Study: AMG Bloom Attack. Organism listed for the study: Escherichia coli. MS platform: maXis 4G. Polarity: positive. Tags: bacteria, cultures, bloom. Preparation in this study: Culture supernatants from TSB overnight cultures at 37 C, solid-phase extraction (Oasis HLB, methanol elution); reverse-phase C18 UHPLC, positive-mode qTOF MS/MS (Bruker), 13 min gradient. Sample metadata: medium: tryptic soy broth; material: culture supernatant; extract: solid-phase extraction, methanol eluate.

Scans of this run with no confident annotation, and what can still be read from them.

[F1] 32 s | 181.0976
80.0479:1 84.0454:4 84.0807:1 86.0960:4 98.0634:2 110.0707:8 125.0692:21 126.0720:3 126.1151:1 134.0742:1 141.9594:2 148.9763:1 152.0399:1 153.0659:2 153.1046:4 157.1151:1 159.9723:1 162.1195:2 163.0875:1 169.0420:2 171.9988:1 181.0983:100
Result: Best ion formula, uncertain: C9H13N2O2+.
Peaks: m/z 80.0479 C5H6N+ | m/z 84.0454 C4H6NO+ (C5H7NO lost) | m/z 84.0807 C5H10N+ (C4H3NO2 lost) | m/z 125.0692 C6H9N2O+ (C3H4O lost) | m/z 153.0659 C7H9N2O2+ (C2H4 lost) | m/z 163.0875 C9H11N2O+ (H2O lost) | m/z 181.0983 C9H13N2O2+ precursor

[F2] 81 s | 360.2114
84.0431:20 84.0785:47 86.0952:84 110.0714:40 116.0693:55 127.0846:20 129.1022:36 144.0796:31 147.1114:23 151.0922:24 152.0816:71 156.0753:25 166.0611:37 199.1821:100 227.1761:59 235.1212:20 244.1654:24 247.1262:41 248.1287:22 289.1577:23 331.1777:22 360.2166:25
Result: Best ion formula, uncertain: C16H30N3O6+. The call may need more than this one scan.
Peaks: m/z 84.0431 C4H6NO+ | m/z 86.0952 C5H12N+ | m/z 110.0714 C5H8N3+ | m/z 116.0693 C5H10NO2+ | m/z 127.0846 C6H11N2O+ | m/z 129.1022 C6H13N2O+ | m/z 144.0796 C10H10N+ | m/z 147.1114 C6H15N2O2+ | m/z 152.0816 C7H10N3O+ | m/z 156.0753 C6H10N3O2+ | m/z 166.0611 C7H8N3O2+ | m/z 227.1761 C12H23N2O2+ | m/z 244.1654 C11H22N3O3+ | m/z 247.1262 C10H19N2O5+ | m/z 248.1287 C14H18NO3+

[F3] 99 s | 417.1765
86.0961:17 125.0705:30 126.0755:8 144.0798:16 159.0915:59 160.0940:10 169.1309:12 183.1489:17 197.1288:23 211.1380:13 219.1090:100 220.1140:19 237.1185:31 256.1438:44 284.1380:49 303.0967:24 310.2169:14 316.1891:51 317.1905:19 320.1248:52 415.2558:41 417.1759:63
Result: Likely O=C(O)CC(NC(=O)C(Cc1c[nH]c2ccccc12)NC(=O)C1CCCN1)C(=O)O or a close isomer (C20H24N4O6, [M+H]+).
Peaks: m/z 86.0961 C5H12N+ | m/z 125.0705 C6H9N2O+ | m/z 144.0798 C10H10N+ | m/z 159.0915 C10H11N2+ | m/z 183.1489 C10H19N2O+ | m/z 197.1288 C10H17N2O2+ | m/z 219.1090 C7H15N4O4+ | m/z 237.1185 C7H17N4O5+ | m/z 256.1438 C15H18N3O+ | m/z 284.1380 C16H18N3O2+ | m/z 303.0967 C15H15N2O5+ | m/z 320.1248 C15H18N3O5+ (C5H7NO lost) | m/z 417.1759 C20H25N4O6+ precursor
Possible structures for C20H24N4O6 [M+H]+ (probability): O=C(O)CC(NC(=O)C(Cc1c[nH]c2ccccc12)NC(=O)C1CCCN1)C(=O)O, p=0.76 | other, p=0.24

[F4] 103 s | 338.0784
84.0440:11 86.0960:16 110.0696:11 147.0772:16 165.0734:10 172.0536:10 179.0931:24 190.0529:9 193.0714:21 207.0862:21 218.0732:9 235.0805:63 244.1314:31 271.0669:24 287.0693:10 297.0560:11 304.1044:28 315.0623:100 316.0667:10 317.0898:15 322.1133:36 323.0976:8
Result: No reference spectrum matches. No formula scored well. Low-mass fragments fit 86.0960 C5H12N+.

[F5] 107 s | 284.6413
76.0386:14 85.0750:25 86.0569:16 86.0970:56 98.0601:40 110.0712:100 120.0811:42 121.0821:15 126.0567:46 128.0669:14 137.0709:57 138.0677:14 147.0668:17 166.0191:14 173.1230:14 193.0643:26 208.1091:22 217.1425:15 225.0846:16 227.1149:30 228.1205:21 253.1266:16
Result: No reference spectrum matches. No formula scored well. Low-mass fragments fit 76.0386 C2H6NO2+.

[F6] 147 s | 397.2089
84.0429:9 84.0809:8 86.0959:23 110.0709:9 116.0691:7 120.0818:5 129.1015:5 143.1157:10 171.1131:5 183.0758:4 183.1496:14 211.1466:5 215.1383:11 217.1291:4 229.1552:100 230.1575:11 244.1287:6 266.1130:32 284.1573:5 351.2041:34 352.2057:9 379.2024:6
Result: C18H29N4O6+; most likely C18H28N4O6 as [M+H]+. No structure assigned. Likely class: Polypeptides.
Peaks: m/z 84.0809 C5H10N+ | m/z 86.0959 C5H12N+ | m/z 110.0709 C5H8N3+ | m/z 120.0818 C8H10N+ | m/z 129.1015 C6H13N2O+ | m/z 171.1131 C8H15N2O2+ | m/z 183.0758 C8H11N2O3+ | m/z 183.1496 C10H19N2O+ | m/z 211.1466 C16H19+ | m/z 215.1383 C10H19N2O3+ | m/z 217.1291 C8H17N4O3+ | m/z 229.1552 C11H21N2O3+ | m/z 244.1287 C10H18N3O4+ | m/z 266.1130 C12H16N3O4+ | m/z 284.1573 C13H22N3O4+ | m/z 351.2041 C17H27N4O4+ (CH2O2 lost)

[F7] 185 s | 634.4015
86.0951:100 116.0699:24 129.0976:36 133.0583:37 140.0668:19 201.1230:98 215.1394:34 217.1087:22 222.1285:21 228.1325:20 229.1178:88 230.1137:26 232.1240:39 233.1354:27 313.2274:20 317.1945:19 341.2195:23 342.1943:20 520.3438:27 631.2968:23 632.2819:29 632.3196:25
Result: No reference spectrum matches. No formula scored well. Low-mass fragments fit 116.0699 C5H10NO2+, 86.0951 C5H12N+.
